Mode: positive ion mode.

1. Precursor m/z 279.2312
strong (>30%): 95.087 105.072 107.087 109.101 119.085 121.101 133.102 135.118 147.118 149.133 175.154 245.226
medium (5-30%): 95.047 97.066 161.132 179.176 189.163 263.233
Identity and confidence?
Main product ions: 147.118 C11H15+, 133.102 C10H13+, 121.101 C9H13+. Composition C18H31O2+; not identified further. Eluted at 6.5 min.

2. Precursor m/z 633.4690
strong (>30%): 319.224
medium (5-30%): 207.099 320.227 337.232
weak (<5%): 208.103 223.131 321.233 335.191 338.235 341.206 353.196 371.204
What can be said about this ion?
Tentative composition C36H66NaO7+. Another ion of the same compound would help confirm this. Eluted at 6.5 min.

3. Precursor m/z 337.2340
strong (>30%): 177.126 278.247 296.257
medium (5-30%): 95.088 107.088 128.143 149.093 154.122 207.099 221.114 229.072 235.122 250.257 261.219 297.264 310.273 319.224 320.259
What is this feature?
Tentative composition C18H34NaO4+. A better scan would help confirm this. Some main peaks are unassigned, so the spectrum may be mixed. Eluted at 6.4 min.

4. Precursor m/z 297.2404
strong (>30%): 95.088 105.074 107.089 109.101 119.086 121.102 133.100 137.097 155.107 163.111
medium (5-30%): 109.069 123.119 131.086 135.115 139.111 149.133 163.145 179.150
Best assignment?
Assigned ions: 163.111 C11H15O+, 155.107 C9H15O2+, 137.097 C9H13O+, 121.102 C9H13+, 119.086 C9H11+, 109.101 C8H13+. Composition C18H33O3+; not identified further. Eluted at 6.4 min.

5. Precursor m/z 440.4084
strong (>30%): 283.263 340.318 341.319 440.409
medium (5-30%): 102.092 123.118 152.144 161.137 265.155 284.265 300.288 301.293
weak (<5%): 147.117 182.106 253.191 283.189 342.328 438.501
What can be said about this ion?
Ion C27H54NO3+, likely [M+H]+ of C27H53NO3; structure open. A better scan would help confirm this. Eluted at 6.7 min.
Ranked candidates for C27H53NO3 [M+H]+: CCCCCCCCCCCCCCCC(=O)OCCN1C(C)(C)CC(O)CC1(C)C (in silico) 0.18; none of these 0.82

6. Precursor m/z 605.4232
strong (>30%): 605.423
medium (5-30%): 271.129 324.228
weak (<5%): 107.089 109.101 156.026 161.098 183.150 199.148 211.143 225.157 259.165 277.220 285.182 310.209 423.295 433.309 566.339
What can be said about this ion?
By mass alone: 109.101 C8H13+. No confident formula. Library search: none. Eluted at 6.7 min.

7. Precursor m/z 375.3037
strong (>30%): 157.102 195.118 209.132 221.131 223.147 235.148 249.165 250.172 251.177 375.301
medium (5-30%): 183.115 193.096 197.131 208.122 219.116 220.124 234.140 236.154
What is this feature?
Ranked ion formulas (unconfirmed): C28H39+, score 0.77. Under C28H39+: main product ions: 249.165 C19H21+, 209.132 C16H17+. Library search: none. Eluted at 6.6 min.

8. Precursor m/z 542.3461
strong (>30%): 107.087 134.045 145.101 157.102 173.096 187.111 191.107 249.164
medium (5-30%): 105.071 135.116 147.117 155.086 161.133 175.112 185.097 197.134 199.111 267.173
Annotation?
Tentative composition C32H48NO6+. A better scan would help confirm this. Eluted at 6.6 min.

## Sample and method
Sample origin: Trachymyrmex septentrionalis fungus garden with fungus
Instrument: maXis
This injection: method: C18 reverse phase, ESI positive, maXis Q-TOF; strain: JKS1884; material: fungus garden; extract: dichloromethane-methanol 2:1
Data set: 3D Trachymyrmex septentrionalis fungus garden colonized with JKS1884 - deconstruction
